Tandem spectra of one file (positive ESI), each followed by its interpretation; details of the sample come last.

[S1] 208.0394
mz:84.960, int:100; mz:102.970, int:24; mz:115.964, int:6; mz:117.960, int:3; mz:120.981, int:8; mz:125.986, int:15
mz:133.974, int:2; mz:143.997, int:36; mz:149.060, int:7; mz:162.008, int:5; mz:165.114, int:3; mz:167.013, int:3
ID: Likely calcium adduct ion: CaC7H10N3O2+. RT 450 s.

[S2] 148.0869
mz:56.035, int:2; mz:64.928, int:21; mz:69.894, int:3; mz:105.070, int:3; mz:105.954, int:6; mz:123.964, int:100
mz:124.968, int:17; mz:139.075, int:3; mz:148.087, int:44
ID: Tentative composition C8H10N3+. This scan alone may not settle the call. Much of the strong signal is not assigned to this ion. RT 444 s.

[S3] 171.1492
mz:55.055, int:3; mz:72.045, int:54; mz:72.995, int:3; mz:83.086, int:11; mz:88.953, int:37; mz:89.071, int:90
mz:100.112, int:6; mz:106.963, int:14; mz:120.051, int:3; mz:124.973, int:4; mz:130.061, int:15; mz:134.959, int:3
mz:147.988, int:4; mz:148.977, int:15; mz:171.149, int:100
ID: Ion C9H19N2O+, likely [M+H]+ of C9H18N2O; structure open. RT 449 s.
Ranked candidates for C9H18N2O [M+H]+: 3-Cyclohexyl-1,1-dimethylurea, CN(C)C(=O)NC1CCCCC1 (0.31); 1-Cyclohexyl-3-ethylurea, CCNC(=O)NC1CCCCC1 (0.04); none of these (0.65)
Annotated peaks: m/z 171.149 C9H19N2O+ (precursor); m/z 100.112 C6H14N+ (loss of C3H5NO); m/z 89.071 C3H9N2O+ (loss of C6H10); m/z 83.086 C6H11+ (loss of C3H8N2O); m/z 72.045 C3H6NO+ (loss of C6H13N)

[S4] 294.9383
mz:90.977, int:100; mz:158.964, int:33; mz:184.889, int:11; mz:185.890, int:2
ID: Likely inorganic or metal-containing ion. RT 447 s.

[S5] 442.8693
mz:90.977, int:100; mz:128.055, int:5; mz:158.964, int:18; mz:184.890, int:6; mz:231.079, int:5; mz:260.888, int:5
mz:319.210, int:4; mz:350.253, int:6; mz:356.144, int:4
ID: Likely inorganic or metal-containing ion. RT 446 s.

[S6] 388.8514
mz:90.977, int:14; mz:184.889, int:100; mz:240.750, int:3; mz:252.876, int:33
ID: Likely inorganic or metal-containing ion. RT 443 s.

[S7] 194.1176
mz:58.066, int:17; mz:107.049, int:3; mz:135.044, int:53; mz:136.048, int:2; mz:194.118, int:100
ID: [M]+ of C11H16NO2; best candidate, uncertain: (4-carboxyphenyl)methyl-trimethylazanium, C[N+](C)(C)Cc1ccc(C(=O)O)cc1. RT 447 s.
Ranked candidates for C11H16NO2 [M]+: (4-carboxyphenyl)methyl-trimethylazanium, C[N+](C)(C)Cc1ccc(C(=O)O)cc1 (0.58); (3-carboxyphenyl)methyl-trimethylazanium, C[N+](C)(C)Cc1cccc(C(=O)O)c1 (0.06); none of these (0.36)
Annotated peaks: m/z 194.118 C11H16NO2+ (precursor); m/z 135.044 C8H7O2+ (loss of C3H9N); m/z 107.049 C7H7O+ (loss of C4H9NO); m/z 58.066 C3H8N+

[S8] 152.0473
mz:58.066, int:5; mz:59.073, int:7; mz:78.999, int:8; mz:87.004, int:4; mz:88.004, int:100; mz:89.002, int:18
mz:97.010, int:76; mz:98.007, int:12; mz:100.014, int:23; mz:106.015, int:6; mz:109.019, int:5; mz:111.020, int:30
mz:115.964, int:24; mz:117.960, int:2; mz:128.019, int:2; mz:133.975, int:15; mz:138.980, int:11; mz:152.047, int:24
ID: Tentative composition C6H11KNO+. Another ion of the same compound would help confirm this. Much of the strong signal is not assigned to this ion. RT 444 s.

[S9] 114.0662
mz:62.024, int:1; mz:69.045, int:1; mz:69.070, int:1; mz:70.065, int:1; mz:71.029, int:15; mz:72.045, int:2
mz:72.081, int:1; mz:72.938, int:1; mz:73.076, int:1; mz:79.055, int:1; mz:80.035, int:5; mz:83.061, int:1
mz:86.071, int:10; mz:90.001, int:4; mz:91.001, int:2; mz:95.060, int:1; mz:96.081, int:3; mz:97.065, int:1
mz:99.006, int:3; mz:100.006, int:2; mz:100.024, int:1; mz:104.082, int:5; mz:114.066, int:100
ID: Tentative composition C4H8N3O+. RT 450 s.

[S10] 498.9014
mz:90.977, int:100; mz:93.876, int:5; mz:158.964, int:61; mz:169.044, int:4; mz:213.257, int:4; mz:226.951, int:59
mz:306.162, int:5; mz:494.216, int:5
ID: Likely salt cluster ion: C7H3O10F6Na6+. RT 444 s.

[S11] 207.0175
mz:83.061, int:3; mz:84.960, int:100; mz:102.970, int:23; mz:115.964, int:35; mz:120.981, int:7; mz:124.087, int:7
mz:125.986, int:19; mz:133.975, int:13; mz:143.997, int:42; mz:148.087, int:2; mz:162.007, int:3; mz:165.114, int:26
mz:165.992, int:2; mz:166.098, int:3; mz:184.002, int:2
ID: Likely inorganic or metal-containing ion. RT 452 s.

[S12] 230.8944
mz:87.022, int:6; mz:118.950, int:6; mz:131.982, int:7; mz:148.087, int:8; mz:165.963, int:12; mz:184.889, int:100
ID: Likely inorganic or metal-containing ion. RT 447 s.

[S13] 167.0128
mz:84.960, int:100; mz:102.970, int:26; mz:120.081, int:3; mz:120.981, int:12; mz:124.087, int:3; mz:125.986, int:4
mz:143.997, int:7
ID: Likely inorganic or metal-containing ion. RT 446 s.

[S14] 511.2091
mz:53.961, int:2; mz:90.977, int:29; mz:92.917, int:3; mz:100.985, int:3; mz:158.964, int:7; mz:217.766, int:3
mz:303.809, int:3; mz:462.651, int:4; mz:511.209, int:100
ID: Tentative composition C30H32NaO6+. This scan alone may not settle the call. RT 446 s.

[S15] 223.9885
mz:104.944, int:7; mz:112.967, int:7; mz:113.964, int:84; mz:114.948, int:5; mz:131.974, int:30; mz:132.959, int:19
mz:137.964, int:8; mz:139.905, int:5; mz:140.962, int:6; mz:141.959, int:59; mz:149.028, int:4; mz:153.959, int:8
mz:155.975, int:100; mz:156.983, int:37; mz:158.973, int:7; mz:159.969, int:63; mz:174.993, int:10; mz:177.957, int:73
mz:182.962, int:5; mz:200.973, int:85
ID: Likely inorganic or metal-containing ion. RT 447 s.
